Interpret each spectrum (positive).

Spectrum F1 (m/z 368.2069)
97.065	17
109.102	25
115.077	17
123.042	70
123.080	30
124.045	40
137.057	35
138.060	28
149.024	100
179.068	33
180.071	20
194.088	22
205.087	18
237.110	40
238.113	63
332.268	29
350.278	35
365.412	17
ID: C19H30NO6+; most likely C19H26O6 as [M+NH4]+. No structure assigned. tR 617 s.

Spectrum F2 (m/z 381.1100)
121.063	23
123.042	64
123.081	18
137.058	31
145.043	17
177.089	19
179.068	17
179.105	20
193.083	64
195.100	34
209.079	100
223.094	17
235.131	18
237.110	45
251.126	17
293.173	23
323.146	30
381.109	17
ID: Unassigned. tR 627 s.

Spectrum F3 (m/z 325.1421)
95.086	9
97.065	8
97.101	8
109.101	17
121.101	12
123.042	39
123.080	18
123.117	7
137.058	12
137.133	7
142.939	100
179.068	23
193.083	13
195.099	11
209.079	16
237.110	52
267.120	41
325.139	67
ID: Fragments with one fitting formula: 137.133 C10H17+, 123.117 C9H15+, 121.101 C9H13+, 109.101 C8H13+, 97.101 C7H13+, 97.065 C6H9O+, 95.086 C7H11+. tR 630 s.

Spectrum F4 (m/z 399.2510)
83.086	29	C6H11+
98.984	16	H4O4P+
101.096	41	C6H13O+
109.101	10	C8H13+
123.042	56
137.058	22
143.010	17	C2H8O5P+
179.067	9
193.083	10
197.078	12
199.073	100	C6H16O5P+
209.079	12
211.094	15
237.110	25
243.099	11	C8H20O6P+ loss of C10H20O
299.162	35	C12H28O6P+ loss of C6H12O
311.146	9
381.310	12
ID: Tentatively Tri(butoxyethyl)phosphate, CCCCOCCOP(=O)(OCCOCCCC)OCCOCCCC (C18H39O7P, [M+H]+). Estimated probability 0.58. tR 630 s.
Possible structures for C18H39O7P [M+H]+ (probability): Tri(butoxyethyl)phosphate, CCCCOCCOP(=O)(OCCOCCCC)OCCOCCCC 0.58 | tris[1-(2-methylpropoxy)ethyl] phosphate, CC(C)COC(C)OP(=O)(OC(C)OCC(C)C)OC(C)OCC(C)C 0.04 | none of these 0.38

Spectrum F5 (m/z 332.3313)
85.065	1
91.054	43	C7H7+
95.086	2
97.065	3
99.044	1
99.081	1
101.060	2
109.065	1
113.059	2
119.085	2	C9H11+
121.101	1
123.080	2
137.096	1
169.086	2
183.102	1
240.269	24	C16H34N+ loss of C7H8
291.230	2
332.332	100	C23H42N+ (precursor)
ID: Likely Benzyl-dimethyl-tetradecylammonium, CCCCCCCCCCCCCC[N+](C)(C)Cc1ccccc1 or a close isomer (C23H42N, [M]+). Class: Benzene and substituted derivatives. Estimated probability 0.79. tR 631 s.
Possible structures for C23H42N [M]+ (probability): Benzyl-dimethyl-tetradecylammonium, CCCCCCCCCCCCCC[N+](C)(C)Cc1ccccc1 0.79 | none of these 0.21

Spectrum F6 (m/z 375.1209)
81.070	41	C6H9+
90.977	56
95.086	58	C7H11+
97.065	100	C6H9O+
99.044	38	C5H7O2+
111.081	44	C7H11O+
115.075	53	C6H11O2+
123.042	98
123.080	72
133.101	45	C10H13+
137.057	62
223.094	46
260.738	33
307.155	40
317.209	38
346.993	39
ID: Ion formula probably C21H20NaO5+. Estimated probability 0.79. tR 631 s.
Possible structures for C21H20O5 [M+Na]+ (probability): COc1cccc(C=C2Oc3cc(OC(=O)C(C)(C)C)ccc3C2=O)c1 0.09 | COc1ccc(C=C2Oc3cc(OC(=O)C(C)(C)C)ccc3C2=O)cc1 0.06 | COc1ccccc1C=C1Oc2cc(OC(=O)C(C)(C)C)ccc2C1=O 0.05 | none of these 0.80

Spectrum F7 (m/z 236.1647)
151.063	21	C8H9NO2+•
166.086	43	C9H12NO2+ loss of C5H10
221.141	2
236.165	100	C14H22NO2+ (precursor)
ID: Tentatively Padimate A, CCCCCOC(=O)c1ccc(N(C)C)cc1 (C14H21NO2, [M+H]+). Estimated probability 0.63. tR 635 s.
Possible structures for C14H21NO2 [M+H]+ (probability): Padimate A, CCCCCOC(=O)c1ccc(N(C)C)cc1 0.78 | 3-methylbutyl 3-(dimethylamino)benzoate, CC(C)CCOC(=O)c1cccc(N(C)C)c1 0.04 | none of these 0.18

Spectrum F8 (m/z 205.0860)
91.866	5
103.013	17
113.963	8
121.101	7	C9H13+ loss of C3O3
131.974	7
135.117	5
147.003	13
149.023	100	C8H5O3+ loss of C4H8
181.049	4
205.083	5
ID: C12H13O3+; most likely C12H12O3 as [M+H]+. No structure assigned. Estimated probability 0.87. tR 638 s.
Possible structures for C12H14O4 [M+H-H2O]+ (probability): Monobutyl phthalate, CCCCOC(=O)c1ccccc1C(=O)O 0.16 | none of these 0.84

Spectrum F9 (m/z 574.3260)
81.070	12	C6H9+
83.086	9	C6H11+
85.101	11	C6H13+
95.086	17	C7H11+
97.065	4	C6H9O+
97.101	7	C7H13+
99.044	3
109.101	13	C8H13+
123.042	3
123.081	3
123.117	10	C9H15+
125.133	3
137.133	4	C10H17+
239.237	27	C16H31O+
257.248	6	C16H33O2+
313.274	100	C19H37O3+
331.284	12	C19H39O4+
539.290	4
ID: Tentatively the lipid SQMG 16:0 (C25H48O11S, [M+NH4]+). Estimated probability 0.59. tR 643 s.

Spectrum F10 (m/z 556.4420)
83.086	6	C6H11+
85.102	14	C6H13+
89.060	100	C4H9O2+
95.086	5	C7H11+
97.065	6	C6H9O+
99.044	5	C5H7O2+
109.101	8	C8H13+
113.060	5	C6H9O2+
117.091	5	C6H13O2+
123.042	11
123.080	9
123.117	5	C9H15+
133.086	54	C6H13O3+
137.096	5	C9H13O+
177.112	20	C8H17O4+
181.083	5
257.248	8	C16H33O2+
539.414	8	C28H59O9+ loss of NH3
ID: [M+NH4]+ of C28H58O9; a weak lead is Octaethylene glycol monododecyl ether, CCCCCCCCCCCCOCCOCCOCCOCCOCCOCCOCCOCCO or something close to it. Estimated probability 0.54. tR 653 s.
Possible structures for C28H58O9 [M+NH4]+ (probability): Octaethylene glycol monododecyl ether, CCCCCCCCCCCCOCCOCCOCCOCCOCCOCCOCCOCCO 0.54 | none of these 0.46

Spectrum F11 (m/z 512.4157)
83.086	3
85.101	16	C6H13+
87.044	4
89.060	100	C4H9O2+
97.101	4	C7H13+
99.117	3
111.117	3
117.091	3
123.081	3
133.086	52	C6H13O3+
177.112	17	C8H17O4+
256.264	6	C16H34NO+
257.248	6	C16H33O2+
283.176	2
283.263	6
301.275	4
327.202	10	C14H31O8+ loss of C12H27N
495.390	14	C26H55O8+ loss of NH3
ID: Likely Dodecylheptaglycol, CCCCCCCCCCCCOCCOCCOCCOCCOCCOCCOCCO or a close isomer (C26H54O8, [M+NH4]+). Estimated probability 0.70. tR 653 s.
Possible structures for C26H54O8 [M+NH4]+ (probability): Dodecylheptaglycol, CCCCCCCCCCCCOCCOCCOCCOCCOCCOCCOCCO 0.70 | none of these 0.30

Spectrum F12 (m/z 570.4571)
85.101	13	C6H13+
89.060	100	C4H9O2+
95.086	12	C7H11+
97.101	8	C7H13+
99.044	7	C5H7O2+
109.101	23	C8H13+
111.117	9	C8H15+
113.060	7	C6H9O2+
121.101	9	C9H13+
123.042	10
123.081	12
123.117	10	C9H15+
133.086	65	C6H13O3+
149.132	7	C11H17+
177.112	20	C8H17O4+
271.264	9	C17H35O2+
371.228	11	C16H35O9+ loss of C13H29N
553.431	11	C29H61O9+ loss of NH3
ID: C29H64NO9+; most likely C29H60O9 as [M+NH4]+. No structure assigned. Class: Organooxygen compounds. This scan alone may not settle the call. Estimated probability 0.90. tR 666 s.
Possible structures for C29H60O9 [M+NH4]+ (probability): CCCCCCCCCCCCCOCCOCCOCCOCCOCCOCCOCCOCCO 0.30 | CC(C)CCCCCCCCCCOCCOCCOCCOCCOCCOCCOCCOCCO 0.05 | none of these 0.65

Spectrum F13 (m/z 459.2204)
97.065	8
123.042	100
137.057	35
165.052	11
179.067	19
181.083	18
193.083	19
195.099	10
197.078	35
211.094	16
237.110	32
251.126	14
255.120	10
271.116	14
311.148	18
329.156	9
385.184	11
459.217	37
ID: Likely magnesium adduct ion: MgC16H38N3O8Cl+. Estimated probability 0.57. tR 675 s.

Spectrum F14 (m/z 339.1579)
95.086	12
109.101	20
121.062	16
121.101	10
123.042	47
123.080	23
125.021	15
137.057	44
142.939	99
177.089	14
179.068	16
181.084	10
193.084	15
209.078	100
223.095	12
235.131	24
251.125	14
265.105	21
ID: Fragments with one fitting formula: 121.101 C9H13+, 109.101 C8H13+, 95.086 C7H11+. tR 680 s.

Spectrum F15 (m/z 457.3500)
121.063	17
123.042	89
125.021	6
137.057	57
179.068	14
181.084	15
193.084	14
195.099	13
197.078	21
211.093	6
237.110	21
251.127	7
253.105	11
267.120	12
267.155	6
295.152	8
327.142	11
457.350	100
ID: C24H50NaO6+; most likely C24H50O6 as [M+Na]+. No structure assigned. Another ion of the same compound would help confirm this. Estimated probability 0.75. tR 683 s.

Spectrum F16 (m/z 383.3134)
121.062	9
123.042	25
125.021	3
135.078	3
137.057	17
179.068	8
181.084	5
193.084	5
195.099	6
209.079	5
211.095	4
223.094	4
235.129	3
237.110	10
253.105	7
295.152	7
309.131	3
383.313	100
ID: No confident match or formula. tR 698 s.

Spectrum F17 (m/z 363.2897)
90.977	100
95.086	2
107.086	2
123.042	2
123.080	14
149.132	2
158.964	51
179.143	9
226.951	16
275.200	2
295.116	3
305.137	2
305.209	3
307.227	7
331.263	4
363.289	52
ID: The ion is C23H39O3+. This scan alone may not settle the call. Much of the strong signal is not assigned to this ion. tR 706 s.

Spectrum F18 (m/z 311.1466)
80.024	3
95.047	4	C4H8NaO+
121.062	7	C6H10NaO+ loss of C8H14O5
123.042	54
125.021	8	C4H6NaO3+ loss of C10H18O3
137.057	19
138.065	4
175.035	12
179.068	18
181.084	30	C8H14NaO3+ loss of C6H10O3
193.084	19	C9H14NaO3+ loss of C5H10O3
195.099	7	C9H16NaO3+ loss of C5H8O3
223.095	5	C10H16NaO4+ loss of C4H8O2
237.110	51	C11H18NaO4+ loss of C3H6O2
251.125	3	C12H20NaO4+ loss of C2H4O2
253.105	8	C11H18NaO5+ loss of C3H6O
253.142	8	C12H22NaO4+ loss of C2H2O2
311.147	100	C14H24NaO6+ (precursor)
ID: C14H24NaO6+; most likely C14H24O6 as [M+Na]+. No structure assigned. Estimated probability 0.87. tR 779 s.

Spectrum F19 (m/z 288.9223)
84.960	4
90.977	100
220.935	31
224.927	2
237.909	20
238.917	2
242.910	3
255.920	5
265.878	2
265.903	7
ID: Likely inorganic or metal-containing ion. Estimated probability 0.80. tR 799 s.

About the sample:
Source given for the study: Coral
MS platform: Q Exactive
Study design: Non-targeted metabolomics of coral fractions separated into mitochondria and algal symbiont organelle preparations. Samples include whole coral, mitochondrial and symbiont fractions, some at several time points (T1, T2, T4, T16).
Study: Coral Organelles
Accession: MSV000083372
